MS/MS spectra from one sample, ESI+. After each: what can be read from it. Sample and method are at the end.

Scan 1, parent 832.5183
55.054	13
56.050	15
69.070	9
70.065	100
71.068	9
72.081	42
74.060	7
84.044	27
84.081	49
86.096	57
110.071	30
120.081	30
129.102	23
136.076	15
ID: By mass alone: 136.076 C8H10NO+, 110.071 C5H8N3+, 86.096 C5H12N+, 84.081 C5H10N+, 84.044 C4H6NO+, 74.060 C3H8NO+, 72.081 C4H10N+, 70.065 C4H8N+, 69.070 C5H9+, 56.050 C3H6N+, 55.054 C4H7+. Often a marker: 136.076 (tyrosine immonium), 110.071 (histidine immonium), 86.096 (leucine or isoleucine immonium); isomers are possible. No confident formula. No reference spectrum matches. Elutes at 322 s.

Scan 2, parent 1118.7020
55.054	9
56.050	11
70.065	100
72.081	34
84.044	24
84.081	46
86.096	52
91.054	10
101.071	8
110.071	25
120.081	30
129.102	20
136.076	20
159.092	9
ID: By mass alone: 159.092 C10H11N2+, 136.076 C8H10NO+, 110.071 C5H8N3+, 101.071 C4H9N2O+, 91.054 C7H7+, 86.096 C5H12N+, 84.081 C5H10N+, 84.044 C4H6NO+, 72.081 C4H10N+, 70.065 C4H8N+, 56.050 C3H6N+, 55.054 C4H7+. Often a marker: 136.076 (tyrosine immonium), 110.071 (histidine immonium), 86.096 (leucine or isoleucine immonium); isomers are possible. No confident formula. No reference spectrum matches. Elutes at 322 s.

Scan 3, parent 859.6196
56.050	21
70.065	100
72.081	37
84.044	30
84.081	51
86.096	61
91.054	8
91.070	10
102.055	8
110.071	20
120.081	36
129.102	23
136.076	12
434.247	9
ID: By mass alone: 136.076 C8H10NO+, 110.071 C5H8N3+, 102.055 C4H8NO2+, 91.054 C7H7+, 86.096 C5H12N+, 84.081 C5H10N+, 84.044 C4H6NO+, 72.081 C4H10N+, 70.065 C4H8N+, 56.050 C3H6N+. Often a marker: 110.071 (histidine immonium), 86.096 (leucine or isoleucine immonium), 84.081 (lysine or pipecolate immonium); isomers are possible. No confident formula. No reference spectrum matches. Elutes at 323 s.

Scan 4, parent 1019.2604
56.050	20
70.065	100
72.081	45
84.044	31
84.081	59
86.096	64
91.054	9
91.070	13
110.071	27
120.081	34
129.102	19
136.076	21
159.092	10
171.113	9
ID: By mass alone: 171.113 C8H15N2O2+, 159.092 C10H11N2+, 136.076 C8H10NO+, 110.071 C5H8N3+, 91.054 C7H7+, 86.096 C5H12N+, 84.081 C5H10N+, 84.044 C4H6NO+, 72.081 C4H10N+, 70.065 C4H8N+, 56.050 C3H6N+. Often a marker: 136.076 (tyrosine immonium), 110.071 (histidine immonium), 86.096 (leucine or isoleucine immonium); isomers are possible. No confident formula. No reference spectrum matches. Elutes at 323 s.

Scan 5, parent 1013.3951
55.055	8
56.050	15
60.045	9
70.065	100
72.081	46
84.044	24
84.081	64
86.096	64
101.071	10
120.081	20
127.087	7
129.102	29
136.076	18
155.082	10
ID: By mass alone: 155.082 C7H11N2O2+, 136.076 C8H10NO+, 127.087 C6H11N2O+, 101.071 C4H9N2O+, 86.096 C5H12N+, 84.081 C5H10N+, 84.044 C4H6NO+, 72.081 C4H10N+, 70.065 C4H8N+, 60.045 C2H6NO+, 56.050 C3H6N+, 55.055 C4H7+. Often a marker: 136.076 (tyrosine immonium), 86.096 (leucine or isoleucine immonium), 84.081 (lysine or pipecolate immonium); isomers are possible. No confident formula. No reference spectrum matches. Elutes at 324 s.

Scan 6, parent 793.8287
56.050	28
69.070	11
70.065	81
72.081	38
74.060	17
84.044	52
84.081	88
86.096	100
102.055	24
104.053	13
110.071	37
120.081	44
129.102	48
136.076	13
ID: By mass alone: 136.076 C8H10NO+, 110.071 C5H8N3+, 102.055 C4H8NO2+, 86.096 C5H12N+, 84.081 C5H10N+, 84.044 C4H6NO+, 74.060 C3H8NO+, 72.081 C4H10N+, 70.065 C4H8N+, 69.070 C5H9+, 56.050 C3H6N+. Often a marker: 110.071 (histidine immonium), 86.096 (leucine or isoleucine immonium), 84.081 (lysine or pipecolate immonium); isomers are possible. No confident formula. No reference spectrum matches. Elutes at 324 s.

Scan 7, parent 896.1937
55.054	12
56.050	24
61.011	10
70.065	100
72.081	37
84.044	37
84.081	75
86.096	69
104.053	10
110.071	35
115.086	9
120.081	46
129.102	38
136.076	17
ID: By mass alone: 136.076 C8H10NO+, 115.086 C5H11N2O+, 110.071 C5H8N3+, 86.096 C5H12N+, 84.081 C5H10N+, 84.044 C4H6NO+, 72.081 C4H10N+, 70.065 C4H8N+, 56.050 C3H6N+, 55.054 C4H7+. Often a marker: 136.076 (tyrosine immonium), 110.071 (histidine immonium), 86.096 (leucine or isoleucine immonium); isomers are possible. No confident formula. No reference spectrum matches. Elutes at 324 s.

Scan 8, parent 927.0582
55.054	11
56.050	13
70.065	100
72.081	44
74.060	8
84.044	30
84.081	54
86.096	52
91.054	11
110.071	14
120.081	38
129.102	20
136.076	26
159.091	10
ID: By mass alone: 159.091 C10H11N2+, 136.076 C8H10NO+, 110.071 C5H8N3+, 91.054 C7H7+, 86.096 C5H12N+, 84.081 C5H10N+, 84.044 C4H6NO+, 74.060 C3H8NO+, 72.081 C4H10N+, 70.065 C4H8N+, 56.050 C3H6N+, 55.054 C4H7+. Often a marker: 136.076 (tyrosine immonium), 86.096 (leucine or isoleucine immonium), 84.081 (lysine or pipecolate immonium); isomers are possible. No confident formula. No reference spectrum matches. Elutes at 324 s.

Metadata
Source: Mus musculus
Acquired on: Q Exactive
Study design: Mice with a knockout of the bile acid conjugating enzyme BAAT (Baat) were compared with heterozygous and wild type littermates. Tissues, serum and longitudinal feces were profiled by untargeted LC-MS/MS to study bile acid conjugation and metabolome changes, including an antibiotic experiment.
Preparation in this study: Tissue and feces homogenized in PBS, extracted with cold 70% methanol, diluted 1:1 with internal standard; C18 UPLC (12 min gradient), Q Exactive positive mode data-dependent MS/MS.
Sample: extract: 70% methanol; material: liver
Project: BAAT knockout mouse metabolome
Repository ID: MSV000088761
